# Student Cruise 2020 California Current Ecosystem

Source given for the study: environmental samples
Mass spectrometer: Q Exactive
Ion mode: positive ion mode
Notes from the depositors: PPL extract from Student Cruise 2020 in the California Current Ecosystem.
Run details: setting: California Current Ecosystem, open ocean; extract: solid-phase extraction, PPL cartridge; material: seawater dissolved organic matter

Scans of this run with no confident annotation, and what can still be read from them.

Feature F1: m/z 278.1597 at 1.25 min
83.0498 | 15% "C5H7O+ (C7H17NO5 lost)"
84.0452 | 4%
85.0291 | 15% "C4H5O2+ (C8H19NO4 lost)"
86.0608 | 4% "C4H8NO+ (C8H16O5 lost)"
97.0290 | 5% "C5H5O2+ (C7H19NO4 lost)"
98.0608 | 3%
100.0763 | 3%
110.0607 | 7% "C6H8NO+ (C6H16O5 lost)"
111.0445 | 20% "C6H7O2+ (C6H17NO4 lost)"
115.0392 | 6% "C5H7O3+ (C7H17NO3 lost)"
118.0866 | 19% "C5H12NO2+ (C7H12O4 lost)"
126.0553 | 5% "C6H8NO2+ (C6H16O4 lost)"
128.0709 | 11% "C6H10NO2+ (C6H14O4 lost)"
129.0549 | 16% "C6H9O3+ (C6H15NO3 lost)"
130.0864 | 12% "C6H12NO2+ (C6H12O4 lost)"
138.0555 | 3%
142.0863 | 9% "C7H12NO2+ (C5H12O4 lost)"
144.1022 | 10% "C7H14NO2+ (C5H10O4 lost)"
146.0813 | 7% "C6H12NO3+ (C6H12O3 lost)"
158.0814 | 3%
168.0663 | 3%
204.1232 | 100% "C9H18NO4+ (C3H6O2 lost)"
216.1229 | 16% "C10H18NO4+ (C2H6O2 lost)"
228.0879 | 4%
228.1229 | 5% "C11H18NO4+ (CH6O2 lost)"
246.0951 | 4%
246.1342 | 18% "C11H20NO5+ (CH4O lost)"
260.1295 | 3%
ID: Tentative composition C12H24NO6+. Estimated probability 0.88.
Possible structures for C12H23NO6 [M+H]+ (probability): 18% beta-anthropyranose, COC1C(O)OC(C)C(NC(=O)CC(C)(C)O)C1O | 82% other

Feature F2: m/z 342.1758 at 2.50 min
75.0447 | 8% "C3H7O2+"
81.0342 | 19% "C5H5O+"
85.0291 | 20% "C4H5O2+"
87.0447 | 25% "C4H7O2+"
97.0290 | 11% "C5H5O2+"
99.0446 | 17% "C5H7O2+"
101.0601 | 9% "C5H9O2+"
111.0445 | 26% "C6H7O2+"
113.0601 | 14% "C6H9O2+"
127.0392 | 10% "C6H7O3+"
129.0549 | 8% "C6H9O3+"
131.0704 | 12% "C6H11O3+"
133.0286 | 8% "C8H5O2+"
137.0599 | 11% "C8H9O2+"
139.0392 | 100% "C7H7O3+"
155.0341 | 10% "C7H7O4+ (C6H21NO5 lost)"
165.0548 | 30% "C9H9O3+ (C4H19NO6 lost)"
169.0497 | 55% "C8H9O4+ (C5H19NO5 lost)"
171.0658 | 9% "C8H11O4+ (C5H17NO5 lost)"
179.0703 | 9% "C10H11O3+ (C3H17NO6 lost)"
193.0497 | 13%
211.0603 | 10% "C10H11O5+ (C3H17NO4 lost)"
225.0757 | 23% "C11H13O5+ (C2H15NO4 lost)"
243.0851 | 20%
275.1126 | 14% "C12H19O7+ (CH9NO2 lost)"
293.1228 | 14%
324.1095 | 10%
325.1367 | 11%
ID: Likely formula C13H24O9 ([M+NH4]+, ion C13H28NO9+). Estimated probability 0.86.

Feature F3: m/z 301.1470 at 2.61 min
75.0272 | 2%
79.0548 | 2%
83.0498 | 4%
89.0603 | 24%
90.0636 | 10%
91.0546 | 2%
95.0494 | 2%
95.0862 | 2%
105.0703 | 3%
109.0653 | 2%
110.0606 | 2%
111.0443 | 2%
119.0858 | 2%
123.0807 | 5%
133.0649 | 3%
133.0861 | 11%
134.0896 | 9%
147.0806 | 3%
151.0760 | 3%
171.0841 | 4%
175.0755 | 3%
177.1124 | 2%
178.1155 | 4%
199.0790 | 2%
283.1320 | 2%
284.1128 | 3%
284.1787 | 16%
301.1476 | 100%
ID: By mass alone: 151.0760 C9H11O2+, 133.0861 C6H13O3+, 123.0807 C8H11O+, 119.0858 C9H11+, 111.0443 C6H7O2+, 109.0653 C7H9O+, 105.0703 C8H9+, 95.0862 C7H11+, 95.0494 C6H7O+, 91.0546 C7H7+, 89.0603 C4H9O2+, 83.0498 C5H7O+, 79.0548 C6H7+. Often a marker: 133.0861 (polyethylene glycol unit), 89.0603 (polyethylene glycol unit); isomers are possible.

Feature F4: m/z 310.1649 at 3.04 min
81.0341 | 11% "C5H5O+"
85.0290 | 16% "C4H5O2+"
88.0399 | 13% "C3H6NO2+"
95.0497 | 8% "C6H7O+"
97.0289 | 14% "C5H5O2+"
99.0446 | 9% "C5H7O2+"
109.0289 | 10% "C6H5O2+"
111.0444 | 19% "C6H7O2+ (C10H17NO3 lost)"
113.0602 | 15% "C6H9O2+ (C10H15NO3 lost)"
117.0549 | 14% "C5H9O3+ (C11H15NO2 lost)"
127.0393 | 14% "C6H7O3+ (C10H17NO2 lost)"
141.0548 | 33% "C7H9O3+ (C9H15NO2 lost)"
155.0704 | 19% "C8H11O3+ (C8H13NO2 lost)"
159.0656 | 8% "C7H11O4+ (C9H13NO lost)"
173.0814 | 9% "C8H13O4+ (C8H11NO lost)"
192.1017 | 7% "C11H14NO2+ (C5H10O3 lost)"
201.0759 | 9% "C9H13O5+ (C7H11N lost)"
211.0595 | 8%
233.1022 | 44%
243.0863 | 6%
246.1131 | 7% "C14H16NO3+ (C2H8O2 lost)"
250.1446 | 8% "C14H20NO3+ (C2H4O2 lost)"
278.1035 | 8%
292.1173 | 13%
292.1569 | 6%
293.1137 | 7%
293.1494 | 6%
310.1651 | 100% "C16H24NO5+ (precursor)"
ID: Composition C16H24NO5+; not identified further. Estimated probability 0.97.

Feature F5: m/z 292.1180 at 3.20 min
83.0498 | 10% "C5H7O+"
95.0497 | 10% "C6H7O+ (C9H11NO4 lost)"
97.0654 | 8% "C6H9O+ (C9H9NO4 lost)"
110.0603 | 9% "C6H8NO+ (C9H10O4 lost)"
111.0444 | 13% "C6H7O2+ (C9H11NO3 lost)"
113.0601 | 8% "C6H9O2+ (C9H9NO3 lost)"
126.0917 | 7% "C7H12NO+ (C8H6O4 lost)"
127.0392 | 7% "C6H7O3+ (C9H11NO2 lost)"
128.0709 | 11% "C6H10NO2+ (C9H8O3 lost)"
179.0706 | 8% "C10H11O3+ (C5H7NO2 lost)"
186.0912 | 9% "C12H12NO+ (C3H6O4 lost)"
206.0673 | 7%
211.0958 | 6%
214.0862 | 20% "C13H12NO2+ (C2H6O3 lost)"
231.0891 | 7%
232.0952 | 7%
232.1341 | 9%
239.0911 | 11%
239.1275 | 7%
242.0809 | 8%
242.1029 | 18% "C11H16NO5+ (C4H2 lost)"
246.1123 | 27% "C14H16NO3+ (CH2O2 lost)"
257.1019 | 9%
260.1294 | 10%
274.1070 | 76%
274.1444 | 9%
275.1103 | 7%
292.1195 | 100% "C15H18NO5+ (precursor)"
ID: Composition C15H18NO5+; not identified further. Estimated probability 1.00.

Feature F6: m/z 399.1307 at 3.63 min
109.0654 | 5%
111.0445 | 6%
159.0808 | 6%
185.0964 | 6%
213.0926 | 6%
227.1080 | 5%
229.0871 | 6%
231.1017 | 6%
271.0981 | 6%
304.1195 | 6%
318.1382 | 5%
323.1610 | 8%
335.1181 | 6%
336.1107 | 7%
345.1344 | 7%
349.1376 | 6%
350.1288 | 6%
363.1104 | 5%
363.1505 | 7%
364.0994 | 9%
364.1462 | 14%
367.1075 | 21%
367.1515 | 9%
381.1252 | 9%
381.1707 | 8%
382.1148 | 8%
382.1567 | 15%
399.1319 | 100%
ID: Precursor loses 2 H2O to 363.1104. By mass alone: 111.0445 C6H7O2+, 109.0654 C7H9O+.

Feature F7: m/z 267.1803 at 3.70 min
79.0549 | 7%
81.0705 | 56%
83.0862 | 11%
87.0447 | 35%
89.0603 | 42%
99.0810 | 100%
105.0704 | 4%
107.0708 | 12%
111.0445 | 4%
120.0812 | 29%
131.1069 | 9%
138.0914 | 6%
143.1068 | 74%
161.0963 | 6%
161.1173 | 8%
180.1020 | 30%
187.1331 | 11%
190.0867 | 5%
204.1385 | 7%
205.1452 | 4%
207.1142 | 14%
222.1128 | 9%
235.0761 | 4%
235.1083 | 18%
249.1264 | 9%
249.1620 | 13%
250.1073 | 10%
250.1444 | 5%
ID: Candidate ion formulas, none certain: C12H27O6+ (score 0.74, explains 63%). Top candidate: [M+H]+ of C12H26O6. If C12H27O6+: main product ions: 187.1331 C10H19O3+, 161.1173 C8H17O3+, 143.1068 C8H15O2+, 131.1069 C7H15O2+, 111.0445 C6H7O2+, 107.0708 C4H11O3+, 105.0704 C8H9+, 99.0810 C6H11O+, 89.0603 C4H9O2+, 87.0447 C4H7O2+, 83.0862 C6H11+, 81.0705 C6H9+, 79.0549 C6H7+.

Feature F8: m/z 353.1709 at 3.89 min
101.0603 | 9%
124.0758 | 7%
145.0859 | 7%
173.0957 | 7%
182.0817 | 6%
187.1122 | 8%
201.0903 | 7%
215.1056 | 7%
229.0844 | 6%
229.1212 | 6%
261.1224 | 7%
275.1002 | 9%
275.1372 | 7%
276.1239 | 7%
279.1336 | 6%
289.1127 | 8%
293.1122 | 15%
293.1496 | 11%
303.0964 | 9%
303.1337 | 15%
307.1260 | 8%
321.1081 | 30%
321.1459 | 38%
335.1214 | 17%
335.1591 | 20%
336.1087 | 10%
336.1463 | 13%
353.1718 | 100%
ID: Precursor loses NH3 to 336.1463, CH4O to 321.1459, C2H4O2 to 293.1496. By mass alone: 124.0758 C7H10NO+, 101.0603 C5H9O2+.

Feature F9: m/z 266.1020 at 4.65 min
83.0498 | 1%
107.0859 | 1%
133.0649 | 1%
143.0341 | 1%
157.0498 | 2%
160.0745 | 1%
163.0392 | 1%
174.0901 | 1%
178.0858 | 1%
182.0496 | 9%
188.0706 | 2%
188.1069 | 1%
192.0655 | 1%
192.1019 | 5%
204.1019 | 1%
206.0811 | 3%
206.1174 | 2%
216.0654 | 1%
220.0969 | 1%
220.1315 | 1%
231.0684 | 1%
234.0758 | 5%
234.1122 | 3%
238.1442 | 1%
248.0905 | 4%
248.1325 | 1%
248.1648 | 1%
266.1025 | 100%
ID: Tentative composition C13H16NO5+.

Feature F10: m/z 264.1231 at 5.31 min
85.0655 | 5% "C5H9O+ (C9H9NO3 lost)"
95.0497 | 4%
101.0603 | 3%
110.0969 | 3%
119.0856 | 4%
155.0709 | 5% "C8H11O3+ (C6H7NO lost)"
160.0753 | 4%
169.0863 | 5% "C9H13O3+ (C5H5NO lost)"
177.0910 | 4%
180.1020 | 5% "C10H14NO2+ (C4H4O2 lost)"
183.0652 | 6% "C9H11O4+ (C5H7N lost)"
186.0914 | 8% "C12H12NO+ (C2H6O3 lost)"
187.0970 | 7% "C9H15O4+ (C5H3N lost)"
190.0858 | 3%
197.0814 | 3%
204.0632 | 6%
204.1020 | 100% "C12H14NO2+ (C2H4O2 lost)"
204.1390 | 4%
215.0911 | 4%
218.1170 | 3%
219.1022 | 3%
232.0606 | 5%
232.0966 | 13% "C13H14NO3+ (CH4O lost)"
232.1328 | 4%
246.1138 | 6% "C14H16NO3+ (H2O lost)"
246.1491 | 3%
250.0710 | 28%
264.1231 | 84% "C14H18NO4+ (precursor)"
ID: Tentative composition C14H18NO4+. The call may need more than this one scan. Estimated probability 0.80.

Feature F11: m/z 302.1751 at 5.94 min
95.0498 | 2%
105.0701 | 3%
107.0495 | 9% "C7H7O+ (C11H17NO2 lost)"
119.0859 | 3%
135.0806 | 100% "C9H11O+ (C9H13NO2 lost)"
147.0806 | 4%
151.0753 | 2%
161.0961 | 3%
165.0911 | 4%
168.1018 | 3%
175.0755 | 4%
179.1068 | 5% "C11H15O2+ (C7H9NO lost)"
185.1731 | 3%
189.0912 | 4%
193.0859 | 4%
203.0705 | 3%
207.1017 | 8% "C12H15O3+ (C6H9N lost)"
221.0817 | 2%
221.1169 | 3%
225.1122 | 5%
235.0966 | 7%
239.1278 | 5%
249.1122 | 3%
253.1073 | 9%
267.1208 | 5%
267.1389 | 6% "C18H19O2+ (H2O + NH3 lost)"
285.1332 | 5%
302.1751 | 58% "C18H24NO3+ (precursor)"
ID: Tentatively 4-[2-[4-(oxiran-2-ylmethoxy)phenyl]propan-2-yl]phenol, CC(C)(c1ccc(O)cc1)c1ccc(OCC2CO2)cc1 or a related isomer (C18H20O3, [M+NH4]+). Estimated probability 0.50.
Possible structures for C18H20O3 [M+NH4]+ (probability): 27% 4-[2-[4-(oxiran-2-ylmethoxy)phenyl]propan-2-yl]phenol, CC(C)(c1ccc(O)cc1)c1ccc(OCC2CO2)cc1 | 73% other

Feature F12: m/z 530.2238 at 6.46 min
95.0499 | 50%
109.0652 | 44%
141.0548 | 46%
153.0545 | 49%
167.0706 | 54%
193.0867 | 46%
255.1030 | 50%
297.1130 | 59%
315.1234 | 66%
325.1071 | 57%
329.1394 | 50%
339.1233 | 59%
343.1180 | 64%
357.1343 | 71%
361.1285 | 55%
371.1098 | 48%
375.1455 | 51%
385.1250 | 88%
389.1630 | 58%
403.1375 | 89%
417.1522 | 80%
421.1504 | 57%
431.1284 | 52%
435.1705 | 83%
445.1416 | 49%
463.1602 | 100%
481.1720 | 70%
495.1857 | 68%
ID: Tentative composition C24H36NO12+.

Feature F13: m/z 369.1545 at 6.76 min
145.1014 | 40% "C11H13+"
157.1012 | 40% "C12H13+"
161.0960 | 36% "C11H13O+"
173.0963 | 45% "C12H13O+ (C6H12O7 lost)"
175.0755 | 39% "C11H11O2+ (C7H14O6 lost)"
185.0966 | 39% "C13H13O+ (C5H12O7 lost)"
187.1116 | 41% "C13H15O+ (C5H10O7 lost)"
189.0911 | 63% "C12H13O2+ (C6H12O6 lost)"
199.0756 | 38% "C13H11O2+ (C5H14O6 lost)"
203.1069 | 63% "C13H15O2+ (C5H10O6 lost)"
213.0913 | 51%
215.1072 | 35% "C14H15O2+ (C4H10O6 lost)"
217.0863 | 76% "C13H13O3+ (C5H12O5 lost)"
217.1220 | 40%
231.1016 | 100% "C14H15O3+ (C4H10O5 lost)"
245.0805 | 40%
245.1174 | 69% "C15H17O3+ (C3H8O5 lost)"
249.1117 | 49%
259.0968 | 73% "C15H15O4+ (C3H10O4 lost)"
263.1274 | 43%
273.1127 | 50% "C16H17O4+ (C2H8O4 lost)"
273.1485 | 37% "C17H21O3+ (CH4O5 lost)"
277.1078 | 63% "C15H17O5+ (C3H8O3 lost)"
291.1231 | 81% "C16H19O5+ (C2H6O3 lost)"
305.1028 | 39% "C16H17O6+ (C2H8O2 lost)"
309.1349 | 41% "C16H21O6+ (C2H4O2 lost)"
319.1181 | 59% "C17H19O6+ (CH6O2 lost)"
337.1292 | 56% "C17H21O7+ (CH4O lost)"
ID: Likely formula C18H24O8 ([M+H]+, ion C18H25O8+). Estimated probability 0.86.

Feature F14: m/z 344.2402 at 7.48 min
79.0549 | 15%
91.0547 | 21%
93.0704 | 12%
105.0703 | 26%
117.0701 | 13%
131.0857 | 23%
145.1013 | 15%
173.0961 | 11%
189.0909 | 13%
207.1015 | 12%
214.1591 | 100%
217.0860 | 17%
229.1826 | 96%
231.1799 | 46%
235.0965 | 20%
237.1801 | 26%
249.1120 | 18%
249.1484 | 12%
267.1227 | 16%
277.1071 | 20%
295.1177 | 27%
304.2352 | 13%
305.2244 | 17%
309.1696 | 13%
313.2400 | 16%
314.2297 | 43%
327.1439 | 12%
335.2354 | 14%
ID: Precursor loses CH2O to 314.2297. By mass alone: 145.1013 C11H13+, 131.0857 C10H11+, 117.0701 C9H9+, 105.0703 C8H9+, 93.0704 C7H9+, 91.0547 C7H7+, 79.0549 C6H7+. Often a marker: 91.0547 (benzyl or tropylium); isomers are possible.

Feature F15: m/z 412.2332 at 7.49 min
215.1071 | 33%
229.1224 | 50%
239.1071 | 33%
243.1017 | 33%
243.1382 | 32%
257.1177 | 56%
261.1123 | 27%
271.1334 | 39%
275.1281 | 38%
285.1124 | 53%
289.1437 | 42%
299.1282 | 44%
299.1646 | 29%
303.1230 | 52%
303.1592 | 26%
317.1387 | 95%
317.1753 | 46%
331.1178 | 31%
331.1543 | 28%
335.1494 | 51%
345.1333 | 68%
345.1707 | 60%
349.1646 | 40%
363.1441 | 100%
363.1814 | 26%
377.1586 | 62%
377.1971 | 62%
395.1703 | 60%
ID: Likely formula C21H30O7 ([M+NH4]+, ion C21H34NO7+). Some main peaks are unassigned, so the spectrum may be mixed.
